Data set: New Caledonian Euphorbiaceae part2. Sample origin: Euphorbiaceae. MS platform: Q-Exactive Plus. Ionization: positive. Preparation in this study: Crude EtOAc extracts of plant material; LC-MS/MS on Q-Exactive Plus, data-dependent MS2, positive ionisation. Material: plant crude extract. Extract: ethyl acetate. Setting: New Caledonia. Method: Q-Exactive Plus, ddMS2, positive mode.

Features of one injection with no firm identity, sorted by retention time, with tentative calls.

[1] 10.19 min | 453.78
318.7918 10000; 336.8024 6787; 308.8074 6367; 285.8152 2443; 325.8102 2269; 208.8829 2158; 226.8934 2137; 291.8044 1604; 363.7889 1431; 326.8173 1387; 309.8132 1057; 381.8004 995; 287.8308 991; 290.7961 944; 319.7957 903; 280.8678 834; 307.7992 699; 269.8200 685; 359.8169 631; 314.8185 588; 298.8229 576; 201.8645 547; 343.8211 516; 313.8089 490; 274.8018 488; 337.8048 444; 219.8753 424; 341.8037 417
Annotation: Reads as inorganic or metal-containing ion. (p = 0.80)

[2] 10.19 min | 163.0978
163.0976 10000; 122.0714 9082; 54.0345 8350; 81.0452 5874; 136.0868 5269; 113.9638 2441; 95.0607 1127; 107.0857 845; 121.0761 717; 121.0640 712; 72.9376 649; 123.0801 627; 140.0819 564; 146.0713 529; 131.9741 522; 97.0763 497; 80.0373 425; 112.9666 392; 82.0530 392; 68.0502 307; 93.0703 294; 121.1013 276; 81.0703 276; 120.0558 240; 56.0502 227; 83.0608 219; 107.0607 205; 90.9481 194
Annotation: By mass alone: 146.0713 C8H8N3+, 136.0868 C7H10N3+, 122.0714 C6H8N3+, 121.0761 C7H9N2+, 107.0857 C8H11+, 95.0607 C5H7N2+, 81.0452 C4H5N2+.

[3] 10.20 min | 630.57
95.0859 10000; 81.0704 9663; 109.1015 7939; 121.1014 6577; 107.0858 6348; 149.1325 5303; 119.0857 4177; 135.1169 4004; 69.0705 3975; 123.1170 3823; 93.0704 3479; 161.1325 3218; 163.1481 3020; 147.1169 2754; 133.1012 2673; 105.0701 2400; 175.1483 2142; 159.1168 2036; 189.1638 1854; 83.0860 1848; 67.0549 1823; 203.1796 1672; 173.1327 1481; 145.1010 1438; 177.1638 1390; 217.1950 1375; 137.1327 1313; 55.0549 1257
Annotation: By mass alone: 173.1327 C13H17+, 163.1481 C12H19+, 161.1325 C12H17+, 159.1168 C12H15+, 149.1325 C11H17+, 147.1169 C11H15+, 145.1010 C11H13+, 137.1327 C10H17+, 135.1169 C10H15+, 133.1012 C10H13+, 123.1170 C9H15+, 119.0857 C9H11+, 109.1015 C8H13+, 107.0858 C8H11+, 105.0701 C8H9+, 95.0859 C7H11+, 93.0704 C7H9+, 83.0860 C6H11+, 81.0704 C6H9+, 69.0705 C5H9+.

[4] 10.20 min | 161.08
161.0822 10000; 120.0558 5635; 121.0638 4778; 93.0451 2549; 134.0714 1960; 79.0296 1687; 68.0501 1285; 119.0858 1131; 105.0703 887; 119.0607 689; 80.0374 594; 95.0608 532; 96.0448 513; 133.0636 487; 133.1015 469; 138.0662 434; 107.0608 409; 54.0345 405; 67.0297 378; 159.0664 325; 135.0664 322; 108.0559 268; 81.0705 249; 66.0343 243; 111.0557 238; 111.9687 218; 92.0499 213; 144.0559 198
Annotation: By mass alone: 107.0608 C6H7N2+, 96.0448 C5H6NO+, 95.0608 C5H7N2+, 93.0451 C5H5N2+, 79.0296 C4H3N2+, 68.0501 C4H6N+, 67.0297 C3H3N2+.

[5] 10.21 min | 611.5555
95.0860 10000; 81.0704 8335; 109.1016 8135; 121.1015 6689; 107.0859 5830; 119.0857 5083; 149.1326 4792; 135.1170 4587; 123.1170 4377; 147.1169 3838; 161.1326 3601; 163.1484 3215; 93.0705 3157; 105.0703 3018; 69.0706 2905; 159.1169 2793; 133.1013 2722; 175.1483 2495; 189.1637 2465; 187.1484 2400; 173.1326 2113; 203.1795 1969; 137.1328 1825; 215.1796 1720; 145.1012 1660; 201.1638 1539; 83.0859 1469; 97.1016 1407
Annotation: By mass alone: 173.1326 C13H17+, 163.1484 C12H19+, 161.1326 C12H17+, 159.1169 C12H15+, 149.1326 C11H17+, 147.1169 C11H15+, 145.1012 C11H13+, 137.1328 C10H17+, 135.1170 C10H15+, 133.1013 C10H13+, 123.1170 C9H15+, 119.0857 C9H11+, 109.1016 C8H13+, 107.0859 C8H11+, 105.0703 C8H9+, 97.1016 C7H13+, 95.0860 C7H11+, 93.0705 C7H9+, 83.0859 C6H11+, 81.0704 C6H9+.

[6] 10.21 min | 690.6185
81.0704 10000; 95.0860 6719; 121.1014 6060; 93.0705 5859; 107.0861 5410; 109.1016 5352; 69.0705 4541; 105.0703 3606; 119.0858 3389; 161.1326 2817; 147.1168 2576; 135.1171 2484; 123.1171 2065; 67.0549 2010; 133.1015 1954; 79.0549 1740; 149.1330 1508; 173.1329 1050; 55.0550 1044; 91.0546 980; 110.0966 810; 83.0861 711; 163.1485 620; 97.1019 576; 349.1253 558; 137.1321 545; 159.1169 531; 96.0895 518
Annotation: By mass alone: 173.1329 C13H17+, 163.1485 C12H19+, 161.1326 C12H17+, 159.1169 C12H15+, 149.1330 C11H17+, 147.1168 C11H15+, 135.1171 C10H15+, 133.1015 C10H13+, 123.1171 C9H15+, 119.0858 C9H11+, 110.0966 C7H12N+, 109.1016 C8H13+, 107.0861 C8H11+, 105.0703 C8H9+, 97.1019 C7H13+, 95.0860 C7H11+, 93.0705 C7H9+, 91.0546 C7H7+, 83.0861 C6H11+, 81.0704 C6H9+.

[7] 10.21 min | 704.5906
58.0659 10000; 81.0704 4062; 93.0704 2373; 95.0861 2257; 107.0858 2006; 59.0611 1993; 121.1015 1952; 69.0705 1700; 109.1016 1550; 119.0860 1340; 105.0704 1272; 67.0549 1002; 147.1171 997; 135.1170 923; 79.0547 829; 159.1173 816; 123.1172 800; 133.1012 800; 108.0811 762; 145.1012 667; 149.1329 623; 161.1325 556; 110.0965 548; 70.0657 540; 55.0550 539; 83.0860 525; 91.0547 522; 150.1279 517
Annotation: By mass alone: 161.1325 C12H17+, 159.1173 C12H15+, 150.1279 C10H16N+, 149.1329 C11H17+, 147.1171 C11H15+, 145.1012 C11H13+, 135.1170 C10H15+, 133.1012 C10H13+, 123.1172 C9H15+, 119.0860 C9H11+, 110.0965 C7H12N+, 109.1016 C8H13+, 108.0811 C7H10N+, 107.0858 C8H11+, 105.0704 C8H9+, 95.0861 C7H11+, 93.0704 C7H9+, 91.0547 C7H7+, 83.0860 C6H11+, 81.0704 C6H9+, 79.0547 C6H7+, 70.0657 C4H8N+, 69.0705 C5H9+.

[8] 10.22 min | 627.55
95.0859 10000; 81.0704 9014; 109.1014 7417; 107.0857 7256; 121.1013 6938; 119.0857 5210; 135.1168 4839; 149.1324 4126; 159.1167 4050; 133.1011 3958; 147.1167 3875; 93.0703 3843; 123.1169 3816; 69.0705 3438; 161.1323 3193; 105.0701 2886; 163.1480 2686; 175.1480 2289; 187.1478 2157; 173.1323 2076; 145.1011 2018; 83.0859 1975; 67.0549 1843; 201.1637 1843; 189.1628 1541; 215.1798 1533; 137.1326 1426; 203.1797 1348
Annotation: By mass alone: 173.1323 C13H17+, 163.1480 C12H19+, 159.1167 C12H15+, 149.1324 C11H17+, 147.1167 C11H15+, 145.1011 C11H13+, 137.1326 C10H17+, 135.1168 C10H15+, 133.1011 C10H13+, 123.1169 C9H15+, 119.0857 C9H11+, 109.1014 C8H13+, 107.0857 C8H11+, 105.0701 C8H9+, 95.0859 C7H11+, 93.0703 C7H9+, 83.0859 C6H11+, 81.0704 C6H9+, 69.0705 C5H9+.

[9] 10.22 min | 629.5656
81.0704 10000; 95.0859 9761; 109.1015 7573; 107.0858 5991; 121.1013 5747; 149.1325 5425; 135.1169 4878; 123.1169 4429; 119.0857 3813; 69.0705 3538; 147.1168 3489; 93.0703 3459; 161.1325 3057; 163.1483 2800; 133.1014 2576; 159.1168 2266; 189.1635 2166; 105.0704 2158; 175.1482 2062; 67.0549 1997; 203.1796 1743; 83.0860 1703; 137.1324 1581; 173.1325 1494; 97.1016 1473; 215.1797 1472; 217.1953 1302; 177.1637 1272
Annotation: By mass alone: 173.1325 C13H17+, 163.1483 C12H19+, 161.1325 C12H17+, 159.1168 C12H15+, 149.1325 C11H17+, 147.1168 C11H15+, 137.1324 C10H17+, 135.1169 C10H15+, 133.1014 C10H13+, 123.1169 C9H15+, 119.0857 C9H11+, 109.1015 C8H13+, 107.0858 C8H11+, 105.0704 C8H9+, 97.1016 C7H13+, 95.0859 C7H11+, 93.0703 C7H9+, 83.0860 C6H11+, 81.0704 C6H9+, 69.0705 C5H9+.

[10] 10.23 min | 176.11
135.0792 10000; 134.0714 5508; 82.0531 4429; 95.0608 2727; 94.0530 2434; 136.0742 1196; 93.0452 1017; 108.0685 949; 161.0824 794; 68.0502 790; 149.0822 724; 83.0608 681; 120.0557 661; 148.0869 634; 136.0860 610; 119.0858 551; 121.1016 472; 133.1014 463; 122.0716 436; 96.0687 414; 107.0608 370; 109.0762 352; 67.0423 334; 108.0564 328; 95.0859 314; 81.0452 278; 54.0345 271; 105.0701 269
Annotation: Not annotated.

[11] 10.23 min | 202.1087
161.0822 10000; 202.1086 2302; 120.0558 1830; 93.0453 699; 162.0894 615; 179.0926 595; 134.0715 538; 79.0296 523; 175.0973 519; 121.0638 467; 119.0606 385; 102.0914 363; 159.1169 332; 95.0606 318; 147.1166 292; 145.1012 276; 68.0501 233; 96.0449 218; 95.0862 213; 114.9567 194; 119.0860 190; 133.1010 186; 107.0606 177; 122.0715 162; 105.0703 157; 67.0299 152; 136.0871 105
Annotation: By mass alone: 161.0822 C8H9N4+, 134.0715 C7H8N3+, 120.0558 C6H6N3+, 93.0453 C5H5N2+, 79.0296 C4H3N2+.

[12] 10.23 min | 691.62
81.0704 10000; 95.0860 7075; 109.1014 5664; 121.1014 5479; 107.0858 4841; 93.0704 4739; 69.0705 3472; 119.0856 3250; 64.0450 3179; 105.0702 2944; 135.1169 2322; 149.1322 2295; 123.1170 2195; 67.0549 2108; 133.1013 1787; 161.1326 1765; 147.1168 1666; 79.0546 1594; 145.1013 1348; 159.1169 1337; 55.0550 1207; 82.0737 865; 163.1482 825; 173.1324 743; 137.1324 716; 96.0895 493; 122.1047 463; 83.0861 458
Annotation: By mass alone: 173.1324 C13H17+, 163.1482 C12H19+, 161.1326 C12H17+, 159.1169 C12H15+, 147.1168 C11H15+, 145.1013 C11H13+, 137.1324 C10H17+, 135.1169 C10H15+, 133.1013 C10H13+, 123.1170 C9H15+, 119.0856 C9H11+, 109.1014 C8H13+, 107.0858 C8H11+, 105.0702 C8H9+, 95.0860 C7H11+, 93.0704 C7H9+, 81.0704 C6H9+, 79.0546 C6H7+, 69.0705 C5H9+.

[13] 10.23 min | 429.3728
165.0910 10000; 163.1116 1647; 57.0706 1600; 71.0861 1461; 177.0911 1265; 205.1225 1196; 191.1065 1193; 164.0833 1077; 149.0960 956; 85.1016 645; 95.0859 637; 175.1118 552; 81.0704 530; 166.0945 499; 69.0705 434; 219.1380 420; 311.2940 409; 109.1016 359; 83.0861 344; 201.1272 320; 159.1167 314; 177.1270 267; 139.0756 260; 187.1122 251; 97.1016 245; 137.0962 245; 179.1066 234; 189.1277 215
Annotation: By mass alone: 163.1116 C11H15O+, 149.0960 C10H13O+, 95.0859 C7H11+, 85.1016 C6H13+, 81.0704 C6H9+, 71.0861 C5H11+.

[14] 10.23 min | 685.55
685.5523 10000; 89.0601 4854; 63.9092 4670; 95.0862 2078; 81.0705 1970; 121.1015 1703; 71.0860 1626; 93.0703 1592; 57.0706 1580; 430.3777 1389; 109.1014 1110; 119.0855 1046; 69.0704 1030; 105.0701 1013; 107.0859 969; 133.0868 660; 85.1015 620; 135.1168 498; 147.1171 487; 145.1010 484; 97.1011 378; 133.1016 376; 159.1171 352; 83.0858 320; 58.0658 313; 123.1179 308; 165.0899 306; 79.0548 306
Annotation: By mass alone: 159.1171 C12H15+, 147.1171 C11H15+, 145.1010 C11H13+, 135.1168 C10H15+, 133.1016 C10H13+, 119.0855 C9H11+, 109.1014 C8H13+, 107.0859 C8H11+, 105.0701 C8H9+, 97.1011 C7H13+, 95.0862 C7H11+, 93.0703 C7H9+, 89.0601 C4H9O2+, 85.1015 C6H13+, 83.0858 C6H11+, 81.0705 C6H9+, 79.0548 C6H7+, 71.0860 C5H11+, 69.0704 C5H9+. Often a marker: 89.0601 (polyethylene glycol unit); isomers are possible.

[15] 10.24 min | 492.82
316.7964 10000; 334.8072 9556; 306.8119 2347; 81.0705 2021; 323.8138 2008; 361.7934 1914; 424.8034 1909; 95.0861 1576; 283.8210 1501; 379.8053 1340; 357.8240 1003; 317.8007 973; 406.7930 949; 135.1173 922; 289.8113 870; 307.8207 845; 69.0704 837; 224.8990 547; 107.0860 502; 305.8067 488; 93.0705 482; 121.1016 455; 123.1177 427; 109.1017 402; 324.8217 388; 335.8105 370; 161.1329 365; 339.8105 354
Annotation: Reads as inorganic or metal-containing ion. (p = 0.80)
